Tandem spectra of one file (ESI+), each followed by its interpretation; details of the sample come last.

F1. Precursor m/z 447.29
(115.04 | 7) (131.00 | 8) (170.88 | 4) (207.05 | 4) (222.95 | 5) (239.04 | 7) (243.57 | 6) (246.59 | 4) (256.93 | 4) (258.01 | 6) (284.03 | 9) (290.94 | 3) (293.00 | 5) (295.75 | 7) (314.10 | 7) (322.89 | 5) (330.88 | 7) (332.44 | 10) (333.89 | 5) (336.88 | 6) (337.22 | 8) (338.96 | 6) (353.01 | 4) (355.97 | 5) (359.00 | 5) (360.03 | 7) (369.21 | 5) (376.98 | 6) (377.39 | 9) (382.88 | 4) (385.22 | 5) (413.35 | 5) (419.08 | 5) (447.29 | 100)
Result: Tentative composition C21H44NaO8+. This ion alone may not settle the call. RT 258 s.

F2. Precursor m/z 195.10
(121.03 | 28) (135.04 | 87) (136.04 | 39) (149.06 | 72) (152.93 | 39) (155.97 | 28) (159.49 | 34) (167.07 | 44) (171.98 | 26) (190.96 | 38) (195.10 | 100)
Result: Ion formula C11H15O3+; adduct and structure open. This scan alone may not settle the call. RT 358 s.

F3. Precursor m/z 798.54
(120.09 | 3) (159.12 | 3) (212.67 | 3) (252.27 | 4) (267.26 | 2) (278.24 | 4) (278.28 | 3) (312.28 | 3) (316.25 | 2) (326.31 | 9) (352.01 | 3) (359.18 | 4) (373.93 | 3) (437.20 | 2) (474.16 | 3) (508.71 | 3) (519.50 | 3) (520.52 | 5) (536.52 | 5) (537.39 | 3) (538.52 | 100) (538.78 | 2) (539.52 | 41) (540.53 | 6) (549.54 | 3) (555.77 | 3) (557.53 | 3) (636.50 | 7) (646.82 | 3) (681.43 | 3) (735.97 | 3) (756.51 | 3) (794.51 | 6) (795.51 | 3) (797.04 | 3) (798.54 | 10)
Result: C40H81NO12P+; most likely C40H80NO12P as [M+H]+. No structure assigned. This scan alone may not settle the call. Estimated probability 0.78. RT 537 s.

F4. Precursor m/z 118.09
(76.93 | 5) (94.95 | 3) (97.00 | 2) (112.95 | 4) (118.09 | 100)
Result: Tentative composition C5H12NO2+. This scan alone may not settle the call. RT 591 s.

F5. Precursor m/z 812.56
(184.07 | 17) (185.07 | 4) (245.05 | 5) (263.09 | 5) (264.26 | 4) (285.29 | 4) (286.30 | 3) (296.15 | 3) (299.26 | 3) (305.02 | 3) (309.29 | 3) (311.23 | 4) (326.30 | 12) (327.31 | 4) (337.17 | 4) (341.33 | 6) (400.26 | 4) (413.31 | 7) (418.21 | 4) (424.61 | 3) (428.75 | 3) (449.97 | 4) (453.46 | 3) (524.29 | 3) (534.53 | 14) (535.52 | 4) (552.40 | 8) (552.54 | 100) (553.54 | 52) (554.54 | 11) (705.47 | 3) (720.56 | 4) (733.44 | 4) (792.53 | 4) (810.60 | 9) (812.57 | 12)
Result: C41H83NO12P+; most likely C41H82NO12P as [M+H]+. No structure assigned. This scan alone may not settle the call. Estimated probability 0.79. RT 644 s.

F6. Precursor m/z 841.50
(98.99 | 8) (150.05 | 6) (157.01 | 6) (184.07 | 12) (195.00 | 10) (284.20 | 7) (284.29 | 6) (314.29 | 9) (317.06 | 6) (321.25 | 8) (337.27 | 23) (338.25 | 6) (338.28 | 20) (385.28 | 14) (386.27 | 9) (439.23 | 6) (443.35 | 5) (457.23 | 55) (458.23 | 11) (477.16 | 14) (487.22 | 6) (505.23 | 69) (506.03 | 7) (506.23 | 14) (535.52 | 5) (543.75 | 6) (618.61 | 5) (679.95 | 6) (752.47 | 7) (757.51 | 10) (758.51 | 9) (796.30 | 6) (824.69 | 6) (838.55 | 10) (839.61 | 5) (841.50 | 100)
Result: Ion formula C46H75NaO10P+; adduct and structure open. This ion alone may not settle the call. Estimated probability 0.95. RT 688 s.

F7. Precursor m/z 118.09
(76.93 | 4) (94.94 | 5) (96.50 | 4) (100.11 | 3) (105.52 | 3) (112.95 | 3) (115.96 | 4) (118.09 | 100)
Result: Tentative composition C5H12NO2+. This scan alone may not settle the call. RT 723 s.

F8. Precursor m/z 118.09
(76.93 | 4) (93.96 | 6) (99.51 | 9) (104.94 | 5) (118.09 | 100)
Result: Tentative composition C5H12NO2+. This scan alone may not settle the call. RT 790 s.

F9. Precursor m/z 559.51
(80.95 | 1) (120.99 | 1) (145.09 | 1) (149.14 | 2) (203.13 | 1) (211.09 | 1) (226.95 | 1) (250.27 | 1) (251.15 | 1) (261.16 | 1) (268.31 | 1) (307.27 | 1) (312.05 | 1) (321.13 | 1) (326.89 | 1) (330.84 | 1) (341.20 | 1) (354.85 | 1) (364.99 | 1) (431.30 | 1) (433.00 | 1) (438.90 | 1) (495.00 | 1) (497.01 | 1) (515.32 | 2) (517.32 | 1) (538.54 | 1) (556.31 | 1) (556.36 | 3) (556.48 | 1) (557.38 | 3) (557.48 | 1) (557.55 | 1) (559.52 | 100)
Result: Ion formula C34H68N2NaO2+; adduct and structure open. This ion alone may not settle the call. RT 867 s.

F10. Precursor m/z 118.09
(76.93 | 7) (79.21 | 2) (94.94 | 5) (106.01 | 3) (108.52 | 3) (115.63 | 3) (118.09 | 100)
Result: Tentative composition C5H12NO2+. This scan alone may not settle the call. RT 879 s.

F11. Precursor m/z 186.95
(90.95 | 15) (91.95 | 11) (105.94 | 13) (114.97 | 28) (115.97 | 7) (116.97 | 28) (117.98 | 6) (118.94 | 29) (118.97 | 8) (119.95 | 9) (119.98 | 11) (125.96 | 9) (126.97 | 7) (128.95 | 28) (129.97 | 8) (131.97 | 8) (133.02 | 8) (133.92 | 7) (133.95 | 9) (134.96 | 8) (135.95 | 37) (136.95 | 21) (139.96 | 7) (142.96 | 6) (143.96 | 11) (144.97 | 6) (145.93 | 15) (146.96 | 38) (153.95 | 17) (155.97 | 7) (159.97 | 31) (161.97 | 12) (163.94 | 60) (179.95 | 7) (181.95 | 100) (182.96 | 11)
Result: Reads as inorganic or metal-containing ion. This scan alone may not settle the call. Estimated probability 0.73. RT 901 s.

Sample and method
Acquired on: maXis
Run type: blank
Study: CalTech murine model autism study
